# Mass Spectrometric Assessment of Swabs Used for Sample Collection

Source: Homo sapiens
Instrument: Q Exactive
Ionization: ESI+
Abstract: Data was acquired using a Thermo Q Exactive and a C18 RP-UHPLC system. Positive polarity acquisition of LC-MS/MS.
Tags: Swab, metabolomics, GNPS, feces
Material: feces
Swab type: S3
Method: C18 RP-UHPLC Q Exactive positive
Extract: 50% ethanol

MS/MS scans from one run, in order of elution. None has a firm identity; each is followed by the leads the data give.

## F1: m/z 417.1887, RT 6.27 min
# Top
417.187 [C21H30NaO7+ (precursor)]
# High
125.097 [C8H13O+], 119.086 [C9H11+], 81.070 [C6H9+]
# Mid
382.377, 367.878, 261.110 [C13H18NaO4+], 190.070, 181.050 [C9H9O4+], 167.071 [C9H11O3+], 163.113 [C11H15O+], 149.058 [C7H10NaO2+], 147.117 [C11H15+], 145.102 [C11H13+], 135.117 [C10H15+], 134.144, 133.101 [C10H13+], 133.086 [C6H13O3+], 111.081 [C7H11O+], 109.101 [C8H13+], 107.086 [C8H11+], 97.102 [C7H13+], 95.086 [C7H11+], 93.008, 85.065 [C5H9O+], 83.086 [C6H11+], 79.055 [C6H7+], 71.086 [C5H11+], 69.070 [C5H9+], 67.055 [C5H7+]
-> Ion formula probably C21H30NaO7+.

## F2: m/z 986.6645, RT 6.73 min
# Top
133.086 [C6H13O3+], 89.060 [C4H9O2+]
# High
87.044 [C4H7O2+], 85.101 [C6H13+], 71.086 [C5H11+]
# Mid
447.347 [C28H47O4+], 291.233 [C19H31O2+], 247.206 [C17H27O+], 177.112 [C8H17O4+], 175.097 [C8H15O4+], 163.112 [C11H15O+], 149.096 [C10H13O+], 147.081 [C10H11O+], 131.071 [C6H11O3+], 121.065 [C8H9O+], 73.065 [C4H9O+], 57.070 [C4H9+]
# Low
165.092, 135.080, 93.070, 91.054
-> Tentatively CCCCCCCCCc1ccc(OCCOCCOCCOCCOCCOCCOCCOCCOCCOCCOCCOCCOCCOCCOCCOCCOCCO)cc1 or a related isomer (C49H92O18, [M+NH4]+).
Chance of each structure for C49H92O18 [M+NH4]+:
37% CCCCCCCCCc1ccc(OCCOCCOCCOCCOCCOCCOCCOCCOCCOCCOCCOCCOCCOCCOCCOCCOCCO)cc1
8% CCCCCCC(C)(C)c1ccc(OCCOCCOCCOCCOCCOCCOCCOCCOCCOCCOCCOCCOCCOCCOCCOCCOCCO)cc1
7% CCCCCC(C)(CC)c1ccc(OCCOCCOCCOCCOCCOCCOCCOCCOCCOCCOCCOCCOCCOCCOCCOCCOCCO)cc1
48% not listed

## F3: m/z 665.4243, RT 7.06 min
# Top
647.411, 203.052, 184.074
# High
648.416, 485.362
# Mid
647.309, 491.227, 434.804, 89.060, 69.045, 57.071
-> Formula candidates: C35H62NaO10+ 0.73. If right, neutral C35H62O10, [M+Na]+. If C35H62NaO10+: peaks explained: 647.411 C35H60NaO9+, 485.362 C29H50NaO4+, 203.052 C6H12NaO6+, 57.071 C4H9+. Precursor loses C6H12O6 to 485.362.

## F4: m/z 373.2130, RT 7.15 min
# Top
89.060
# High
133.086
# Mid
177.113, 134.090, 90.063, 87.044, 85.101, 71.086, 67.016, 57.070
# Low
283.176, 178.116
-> Likely magnesium adduct ion: MgC17H35NO4S+.

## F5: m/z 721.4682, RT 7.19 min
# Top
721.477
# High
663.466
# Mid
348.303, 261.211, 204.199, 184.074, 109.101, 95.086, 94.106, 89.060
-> By mass alone: 109.101 C8H13+, 95.086 C7H11+, 89.060 C4H9O2+. Commonly read as 89.060 (polyethylene glycol unit), though other structures fit.

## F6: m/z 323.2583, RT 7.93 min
# Top
277.217 [C18H29O2+]
# High
323.258 [C20H35O3+ (precursor)], 151.112 [C10H15O+], 109.101 [C8H13+], 107.086 [C8H11+], 105.070 [C8H9+], 97.102 [C7H13+], 95.086 [C7H11+], 93.070 [C7H9+], 81.070 [C6H9+], 69.070 [C5H9+], 67.055 [C5H7+]
# Mid
231.210 [C17H27+], 217.144, 171.118 [C13H15+], 165.129, 161.133 [C12H17+], 161.096 [C11H13O+], 147.118 [C11H15+], 138.113, 135.118 [C10H15+], 133.101 [C10H13+], 130.986, 125.096 [C8H13O+], 121.102 [C9H13+], 119.085 [C9H11+], 117.032, 109.064 [C7H9O+], 95.050 [C6H7O+], 91.929, 91.054 [C7H7+], 83.086 [C6H11+], 83.049 [C5H7O+], 81.034 [C5H5O+], 79.055 [C6H7+], 57.070 [C4H9+]
-> Tentatively the lipid FA 18:3;O ethyl ester (C20H34O3, [M+H]+).

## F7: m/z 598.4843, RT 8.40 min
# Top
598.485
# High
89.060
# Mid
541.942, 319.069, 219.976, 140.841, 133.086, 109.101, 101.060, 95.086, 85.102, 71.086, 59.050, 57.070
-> By mass alone: 133.086 C6H13O3+, 109.101 C8H13+, 101.060 C5H9O2+, 95.086 C7H11+, 89.060 C4H9O2+, 85.102 C6H13+, 71.086 C5H11+, 59.050 C3H7O+, 57.070 C4H9+. Commonly read as 133.086 (polyethylene glycol unit), 89.060 (polyethylene glycol unit), though other structures fit.

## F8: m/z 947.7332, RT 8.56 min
# Top
485.361 [C29H50NaO4+]
# High
486.365, 59.050 [C3H7O+]
# Mid
285.768, 130.931, 117.092 [C6H13O2+], 87.044 [C4H7O2+]
# Low
427.184, 242.958, 209.906, 147.140, 143.895, 69.077
-> C58H100NaO8+; most likely C29H50O4 as [2M+Na]+. No structure assigned. Another ion of the same compound would help confirm this.

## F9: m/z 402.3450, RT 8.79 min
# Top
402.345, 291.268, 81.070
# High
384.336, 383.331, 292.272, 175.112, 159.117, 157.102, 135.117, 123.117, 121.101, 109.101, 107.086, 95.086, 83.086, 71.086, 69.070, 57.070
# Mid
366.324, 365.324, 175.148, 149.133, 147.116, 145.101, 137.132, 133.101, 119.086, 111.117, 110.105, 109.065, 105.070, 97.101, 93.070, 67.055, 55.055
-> C27H45O2+; most likely C27H44O2 as [M+H]+. No structure assigned. What was isolated is the M+1 isotope of that ion.

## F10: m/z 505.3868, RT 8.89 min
# Top
505.390 [C29H54NaO5+ (precursor)]
# High
311.294 [C20H39O2+], 199.134 [C11H19O3+]
# Mid
89.060
# Low
249.108, 236.783, 207.820, 200.137, 134.132, 64.949
-> Ion formula probably C29H54NaO5+. Another ion of the same compound would help confirm this.
